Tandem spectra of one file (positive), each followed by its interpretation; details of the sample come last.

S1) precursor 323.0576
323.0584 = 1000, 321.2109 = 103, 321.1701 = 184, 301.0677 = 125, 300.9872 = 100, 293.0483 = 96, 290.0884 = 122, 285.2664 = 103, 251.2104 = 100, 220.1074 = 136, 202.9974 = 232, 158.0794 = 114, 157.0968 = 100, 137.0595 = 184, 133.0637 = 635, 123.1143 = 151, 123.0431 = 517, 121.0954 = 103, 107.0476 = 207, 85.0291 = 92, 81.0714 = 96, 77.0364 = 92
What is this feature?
Tentative composition C15H15O6S+. A better scan would help confirm this. Eluted at 4.6 min.

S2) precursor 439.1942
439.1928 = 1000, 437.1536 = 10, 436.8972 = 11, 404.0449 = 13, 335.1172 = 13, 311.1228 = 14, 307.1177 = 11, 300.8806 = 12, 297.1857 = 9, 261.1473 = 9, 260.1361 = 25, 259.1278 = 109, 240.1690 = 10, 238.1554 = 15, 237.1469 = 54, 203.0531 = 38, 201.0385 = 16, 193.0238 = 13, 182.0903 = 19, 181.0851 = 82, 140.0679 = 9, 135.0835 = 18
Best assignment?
Fragments: 237.1469 C12H22NaO3+, 203.0531 C6H12NaO6+. Tentative composition C20H32NaO9+. Eluted at 5.3 min.

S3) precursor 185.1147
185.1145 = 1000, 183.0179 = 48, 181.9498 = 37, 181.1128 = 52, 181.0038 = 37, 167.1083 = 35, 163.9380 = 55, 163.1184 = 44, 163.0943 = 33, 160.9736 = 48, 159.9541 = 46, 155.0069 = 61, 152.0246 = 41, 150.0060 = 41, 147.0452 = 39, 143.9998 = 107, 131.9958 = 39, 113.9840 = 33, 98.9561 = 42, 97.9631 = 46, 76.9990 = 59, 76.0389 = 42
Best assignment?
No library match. Formula: undetermined. Eluted at 4.1 min.

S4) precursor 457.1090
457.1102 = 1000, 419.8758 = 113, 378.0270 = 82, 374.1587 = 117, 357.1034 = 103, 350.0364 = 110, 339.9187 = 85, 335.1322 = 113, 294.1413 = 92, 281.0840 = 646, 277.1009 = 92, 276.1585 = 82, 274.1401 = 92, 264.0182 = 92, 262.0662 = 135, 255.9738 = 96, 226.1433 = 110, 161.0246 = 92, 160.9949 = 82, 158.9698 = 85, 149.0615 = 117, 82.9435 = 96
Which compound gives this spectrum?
Tentative composition C21H22NaO10+. A better scan would help confirm this. Eluted at 4.8 min.

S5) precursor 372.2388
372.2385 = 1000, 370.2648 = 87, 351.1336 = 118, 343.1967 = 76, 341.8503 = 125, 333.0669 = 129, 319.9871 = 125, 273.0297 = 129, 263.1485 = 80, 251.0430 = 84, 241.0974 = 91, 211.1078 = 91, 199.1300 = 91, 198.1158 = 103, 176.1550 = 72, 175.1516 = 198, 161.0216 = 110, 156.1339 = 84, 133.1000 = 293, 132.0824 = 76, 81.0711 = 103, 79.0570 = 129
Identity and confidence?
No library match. Formula: undetermined. Eluted at 4.2 min.

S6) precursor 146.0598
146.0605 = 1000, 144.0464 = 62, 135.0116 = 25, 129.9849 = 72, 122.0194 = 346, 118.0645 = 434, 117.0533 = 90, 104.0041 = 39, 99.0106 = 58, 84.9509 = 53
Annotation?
Tentative composition C9H8NO+. A better scan would help confirm this. Eluted at 4.0 min.

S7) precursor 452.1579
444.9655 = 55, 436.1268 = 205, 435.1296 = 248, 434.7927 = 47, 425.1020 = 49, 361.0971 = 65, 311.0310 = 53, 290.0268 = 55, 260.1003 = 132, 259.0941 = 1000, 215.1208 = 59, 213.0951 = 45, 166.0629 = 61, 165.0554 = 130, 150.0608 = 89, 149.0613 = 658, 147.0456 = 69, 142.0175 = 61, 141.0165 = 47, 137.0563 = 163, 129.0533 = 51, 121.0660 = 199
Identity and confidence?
Main product ions: 435.1296 C21H23O10+, 149.0613 C9H9O2+. Composition C21H26NO10+; not identified further. Eluted at 4.8 min.

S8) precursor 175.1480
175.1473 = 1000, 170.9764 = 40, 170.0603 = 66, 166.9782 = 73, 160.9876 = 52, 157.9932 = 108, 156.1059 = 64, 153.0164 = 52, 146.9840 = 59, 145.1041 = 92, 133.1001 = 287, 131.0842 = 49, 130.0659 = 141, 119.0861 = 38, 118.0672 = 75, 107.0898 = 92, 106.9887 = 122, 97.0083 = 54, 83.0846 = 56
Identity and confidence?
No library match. Formula: undetermined. Losses from the precursor: C3H6 to 133.1001, C4H8 to 119.0861. Eluted at 4.2 min.

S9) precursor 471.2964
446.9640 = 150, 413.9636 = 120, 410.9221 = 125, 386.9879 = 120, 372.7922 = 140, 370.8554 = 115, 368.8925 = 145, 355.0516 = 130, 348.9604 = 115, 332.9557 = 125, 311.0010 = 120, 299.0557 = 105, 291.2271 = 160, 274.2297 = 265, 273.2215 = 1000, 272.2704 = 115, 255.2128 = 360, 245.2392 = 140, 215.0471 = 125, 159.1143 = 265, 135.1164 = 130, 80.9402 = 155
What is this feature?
Composition C25H43O8+; not identified further. Some main peaks are unassigned, so the spectrum may be mixed. Eluted at 5.4 min.

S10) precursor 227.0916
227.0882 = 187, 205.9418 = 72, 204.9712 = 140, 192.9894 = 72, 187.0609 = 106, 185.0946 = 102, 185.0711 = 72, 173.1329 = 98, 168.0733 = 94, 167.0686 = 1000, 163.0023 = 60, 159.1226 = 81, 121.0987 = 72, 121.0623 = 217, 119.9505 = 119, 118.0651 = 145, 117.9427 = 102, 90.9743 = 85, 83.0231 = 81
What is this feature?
Tentative composition C11H15O5+. This spectrum alone may not be enough to confirm it. Eluted at 4.5 min.

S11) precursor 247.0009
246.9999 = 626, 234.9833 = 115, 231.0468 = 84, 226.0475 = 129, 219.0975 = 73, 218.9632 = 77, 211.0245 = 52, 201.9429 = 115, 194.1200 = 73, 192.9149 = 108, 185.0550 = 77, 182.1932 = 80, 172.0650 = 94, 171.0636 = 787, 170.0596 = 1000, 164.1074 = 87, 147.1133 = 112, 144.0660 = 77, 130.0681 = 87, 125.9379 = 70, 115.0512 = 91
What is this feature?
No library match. Formula: undetermined. Losses from the precursor: C2H7N to 201.9429. Eluted at 4.2 min.

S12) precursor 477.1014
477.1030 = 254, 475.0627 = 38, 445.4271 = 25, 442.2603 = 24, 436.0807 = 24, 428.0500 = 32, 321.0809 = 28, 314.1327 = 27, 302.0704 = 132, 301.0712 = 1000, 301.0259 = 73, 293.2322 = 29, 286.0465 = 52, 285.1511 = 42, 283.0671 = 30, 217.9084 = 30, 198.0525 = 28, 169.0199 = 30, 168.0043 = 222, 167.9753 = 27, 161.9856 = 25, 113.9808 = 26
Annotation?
Tentative composition C22H21O12+. Class: Flavonoids. Eluted at 4.0 min.

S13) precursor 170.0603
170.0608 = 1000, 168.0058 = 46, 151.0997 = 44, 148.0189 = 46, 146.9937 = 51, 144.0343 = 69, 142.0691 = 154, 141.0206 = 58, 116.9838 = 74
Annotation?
Tentative composition C11H8NO+. A better scan would help confirm this. Eluted at 4.2 min.

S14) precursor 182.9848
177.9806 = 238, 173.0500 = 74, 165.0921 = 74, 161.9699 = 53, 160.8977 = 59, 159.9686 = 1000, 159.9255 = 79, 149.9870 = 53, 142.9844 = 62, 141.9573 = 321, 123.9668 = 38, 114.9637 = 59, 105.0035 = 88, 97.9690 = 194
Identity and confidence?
Likely inorganic or metal-containing ion. Eluted at 5.2 min.

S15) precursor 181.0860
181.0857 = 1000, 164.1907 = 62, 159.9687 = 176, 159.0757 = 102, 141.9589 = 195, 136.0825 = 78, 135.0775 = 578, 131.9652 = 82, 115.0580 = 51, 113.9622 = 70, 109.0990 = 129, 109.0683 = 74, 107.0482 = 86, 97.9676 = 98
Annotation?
Likely formula C10H12O3 ([M+H]+, ion C10H13O3+). Eluted at 5.3 min.

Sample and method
Organism: Mus musculus
Acquired on: Bruker impact HD (Q-TOF)
Sample: time: embryonic day 17.5; material: urine
Dataset: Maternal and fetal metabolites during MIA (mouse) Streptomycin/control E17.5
